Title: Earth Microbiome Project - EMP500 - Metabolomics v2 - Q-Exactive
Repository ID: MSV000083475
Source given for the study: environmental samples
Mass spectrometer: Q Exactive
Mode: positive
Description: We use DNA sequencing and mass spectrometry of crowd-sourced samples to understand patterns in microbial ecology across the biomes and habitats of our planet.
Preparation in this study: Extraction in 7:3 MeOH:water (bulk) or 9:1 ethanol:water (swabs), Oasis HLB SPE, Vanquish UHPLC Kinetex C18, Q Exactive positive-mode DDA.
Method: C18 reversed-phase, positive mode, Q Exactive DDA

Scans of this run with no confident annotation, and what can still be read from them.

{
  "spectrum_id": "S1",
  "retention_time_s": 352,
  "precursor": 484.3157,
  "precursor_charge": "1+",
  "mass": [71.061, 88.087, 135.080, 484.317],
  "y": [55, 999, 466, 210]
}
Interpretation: By mass alone: 135.080 C9H11O+, 88.087 C3H10N3+, 71.061 C3H7N2+.

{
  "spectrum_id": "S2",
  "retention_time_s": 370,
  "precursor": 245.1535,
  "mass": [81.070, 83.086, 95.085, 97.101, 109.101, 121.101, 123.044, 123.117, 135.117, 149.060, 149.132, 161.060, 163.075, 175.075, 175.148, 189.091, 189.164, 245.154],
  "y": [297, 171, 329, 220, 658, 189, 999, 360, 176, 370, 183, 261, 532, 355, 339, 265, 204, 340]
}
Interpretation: Losses from the precursor: C4H8 to 189.091. By mass alone: 149.132 C11H17+, 135.117 C10H15+, 123.117 C9H15+, 123.044 C7H7O2+, 121.101 C9H13+, 109.101 C8H13+, 97.101 C7H13+, 95.085 C7H11+, 83.086 C6H11+, 81.070 C6H9+.

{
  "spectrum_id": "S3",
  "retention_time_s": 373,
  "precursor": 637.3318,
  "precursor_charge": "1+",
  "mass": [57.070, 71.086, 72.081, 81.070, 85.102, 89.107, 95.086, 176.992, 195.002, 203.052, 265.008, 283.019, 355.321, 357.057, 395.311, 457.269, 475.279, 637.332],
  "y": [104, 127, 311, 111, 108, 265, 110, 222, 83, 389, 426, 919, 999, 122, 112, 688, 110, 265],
  "assignment": ["C4H9+", "C5H11+", "", "C6H9+", "C6H13+", "", "C7H11+", "C3H7NaO5P+", "C3H9NaO6P+", "C6H12NaO6+", "C6H11NaO8P+", "C6H13NaO9P+", "C22H43O3+", "", "", "C22H43NaO6P+", "C22H45NaO7P+", "precursor"]
}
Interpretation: C28H55NaO12P+; most likely C28H55O12P as [M+Na]+. No structure assigned. Likely class: Glycerophospholipids. Estimated probability 0.91.

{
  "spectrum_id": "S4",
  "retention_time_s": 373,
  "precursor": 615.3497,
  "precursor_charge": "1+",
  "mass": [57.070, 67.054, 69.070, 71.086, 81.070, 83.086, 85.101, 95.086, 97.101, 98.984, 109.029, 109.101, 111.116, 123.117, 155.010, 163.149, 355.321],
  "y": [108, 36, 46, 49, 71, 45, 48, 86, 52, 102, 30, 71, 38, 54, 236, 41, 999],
  "assignment": ["C4H9+", "", "C5H9+", "C5H11+", "C6H9+", "C6H11+", "C6H13+", "C7H11+", "C7H13+", "H4O4P+", "", "C8H13+", "", "C9H15+", "C3H8O5P+", "C12H19+", "C22H43O3+"]
}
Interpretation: A weak lead: LPI 19:0, C28H55O12P, [M+H]+. Estimated probability 0.59.

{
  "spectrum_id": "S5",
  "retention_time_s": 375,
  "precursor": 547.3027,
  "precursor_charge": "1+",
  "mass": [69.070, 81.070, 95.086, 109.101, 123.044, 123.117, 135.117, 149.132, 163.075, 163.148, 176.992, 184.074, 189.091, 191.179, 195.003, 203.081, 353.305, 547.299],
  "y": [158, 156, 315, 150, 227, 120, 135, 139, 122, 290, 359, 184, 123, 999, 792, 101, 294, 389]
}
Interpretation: By mass alone: 163.148 C12H19+, 149.132 C11H17+, 135.117 C10H15+, 123.117 C9H15+, 123.044 C7H7O2+, 109.101 C8H13+, 95.086 C7H11+, 81.070 C6H9+, 69.070 C5H9+.

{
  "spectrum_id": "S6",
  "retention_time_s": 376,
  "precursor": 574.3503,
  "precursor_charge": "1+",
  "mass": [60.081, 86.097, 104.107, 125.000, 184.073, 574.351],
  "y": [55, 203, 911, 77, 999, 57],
  "assignment": ["C3H10N+", "C5H12N+", "C5H14NO+", "C2H6O4P+", "C5H15NO4P+", "precursor"]
}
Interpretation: Tentative composition C29H53NO8P+.

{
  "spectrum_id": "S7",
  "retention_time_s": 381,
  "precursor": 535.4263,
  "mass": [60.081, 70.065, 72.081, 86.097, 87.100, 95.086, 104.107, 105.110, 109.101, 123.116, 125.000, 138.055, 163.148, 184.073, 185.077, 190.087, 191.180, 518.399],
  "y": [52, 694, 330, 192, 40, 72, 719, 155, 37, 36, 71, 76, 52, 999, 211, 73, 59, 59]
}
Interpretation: By mass alone: 163.148 C12H19+, 138.055 C7H8NO2+, 104.107 C5H14NO+, 95.086 C7H11+, 86.097 C5H12N+, 72.081 C4H10N+, 70.065 C4H8N+, 60.081 C3H10N+. Commonly read as 104.107 (choline), 70.065 (proline immonium), though other structures fit.

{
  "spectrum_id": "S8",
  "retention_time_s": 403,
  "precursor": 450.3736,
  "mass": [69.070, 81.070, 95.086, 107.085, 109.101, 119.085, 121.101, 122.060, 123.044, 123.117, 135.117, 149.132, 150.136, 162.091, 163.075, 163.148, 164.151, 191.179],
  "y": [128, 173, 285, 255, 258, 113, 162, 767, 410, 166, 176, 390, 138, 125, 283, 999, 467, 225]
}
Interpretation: By mass alone: 163.148 C12H19+, 149.132 C11H17+, 135.117 C10H15+, 123.117 C9H15+, 123.044 C7H7O2+, 122.060 C7H8NO+, 121.101 C9H13+, 119.085 C9H11+, 109.101 C8H13+, 107.085 C8H11+, 95.086 C7H11+, 81.070 C6H9+, 69.070 C5H9+.

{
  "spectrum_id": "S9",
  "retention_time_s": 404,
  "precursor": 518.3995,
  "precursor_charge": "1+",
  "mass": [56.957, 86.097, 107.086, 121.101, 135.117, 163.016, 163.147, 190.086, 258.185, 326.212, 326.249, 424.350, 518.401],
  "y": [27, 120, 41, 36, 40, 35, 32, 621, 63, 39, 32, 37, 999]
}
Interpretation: Formula candidates: C35H52NO2+, score 0.86. If C35H52NO2+: peaks explained: 326.212 C21H28NO2+, 258.185 C17H24NO+, 190.086 C11H12NO2+, 135.117 C10H15+, 121.101 C9H13+, 107.086 C8H11+, 86.097 C5H12N+.

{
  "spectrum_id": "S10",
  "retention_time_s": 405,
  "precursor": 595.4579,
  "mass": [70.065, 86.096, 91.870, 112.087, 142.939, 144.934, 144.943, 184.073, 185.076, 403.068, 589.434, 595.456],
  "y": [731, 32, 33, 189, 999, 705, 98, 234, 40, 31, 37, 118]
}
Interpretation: By mass alone: 112.087 C5H10N3+, 70.065 C4H8N+. Commonly read as 70.065 (proline immonium), though other structures fit.

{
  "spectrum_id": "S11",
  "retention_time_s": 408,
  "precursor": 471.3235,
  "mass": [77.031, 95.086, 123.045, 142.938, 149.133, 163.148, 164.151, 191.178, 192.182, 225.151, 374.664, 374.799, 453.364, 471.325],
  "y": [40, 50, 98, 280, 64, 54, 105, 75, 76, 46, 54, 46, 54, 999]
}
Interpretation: Tentative composition C31H44NaO2+. Another ion of the same compound would help confirm this.

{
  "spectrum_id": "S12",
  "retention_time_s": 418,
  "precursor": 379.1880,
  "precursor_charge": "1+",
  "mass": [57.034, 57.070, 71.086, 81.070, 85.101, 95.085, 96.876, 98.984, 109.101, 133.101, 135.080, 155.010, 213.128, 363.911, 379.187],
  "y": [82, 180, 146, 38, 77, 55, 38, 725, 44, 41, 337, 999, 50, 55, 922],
  "assignment": ["C3H5O+", "C4H9+", "C5H11+", "", "C6H13+", "C7H11+", "", "", "C8H13+", "C10H13+", "C9H11O+", "", "C15H17O+", "", "precursor"]
}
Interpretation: Tentative composition C22H28NaO4+. Another ion of the same compound would help confirm this. Estimated probability 0.67.

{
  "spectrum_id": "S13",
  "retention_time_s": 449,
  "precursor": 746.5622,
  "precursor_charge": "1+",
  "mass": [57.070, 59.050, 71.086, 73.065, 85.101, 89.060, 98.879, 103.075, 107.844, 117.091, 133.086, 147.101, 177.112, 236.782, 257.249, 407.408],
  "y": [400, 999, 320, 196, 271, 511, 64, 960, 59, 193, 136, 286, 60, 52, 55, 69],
  "assignment": ["C4H9+", "C3H7O+", "C5H11+", "C4H9O+", "C6H13+", "C4H9O2+", "", "C5H11O2+", "", "C6H13O2+", "C6H13O3+", "C7H15O3+", "C8H17O4+", "", "", ""]
}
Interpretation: Tentatively CCCCCCCCCCCCOCCOCCOCCOCCOCCOCCOCCOCCOCCOCCOCCOCCOC or a related isomer (C37H76O13, [M+NH4]+). Likely class: Organooxygen compounds. Estimated probability 0.63.
Possible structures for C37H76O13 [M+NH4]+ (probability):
  0.63 CCCCCCCCCCCCOCCOCCOCCOCCOCCOCCOCCOCCOCCOCCOCCOCCOC
  0.37 something else

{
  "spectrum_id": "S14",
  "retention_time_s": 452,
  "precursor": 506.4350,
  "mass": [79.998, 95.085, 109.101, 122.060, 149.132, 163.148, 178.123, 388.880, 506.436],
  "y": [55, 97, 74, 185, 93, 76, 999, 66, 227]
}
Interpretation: Formula candidates: C35H56NO+, score 0.87. If right, neutral C35H55NO, [M+H]+. If C35H56NO+: main product ions: 178.123 C11H16NO+, 163.148 C12H19+, 149.132 C11H17+, 122.060 C7H8NO+, 109.101 C8H13+, 95.085 C7H11+.

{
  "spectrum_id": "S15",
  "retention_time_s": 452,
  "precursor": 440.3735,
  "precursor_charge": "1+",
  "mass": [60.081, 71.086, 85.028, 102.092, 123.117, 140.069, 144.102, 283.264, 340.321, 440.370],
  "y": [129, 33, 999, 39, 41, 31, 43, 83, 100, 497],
  "assignment": ["C3H10N+", "", "C4H5O2+", "", "C9H15+", "", "C7H14NO2+", "C18H35O2+", "C21H42NO2+", "precursor"]
}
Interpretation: Tentative composition C26H50NO4+. Likely class: Fatty Acyls. Estimated probability 0.88.
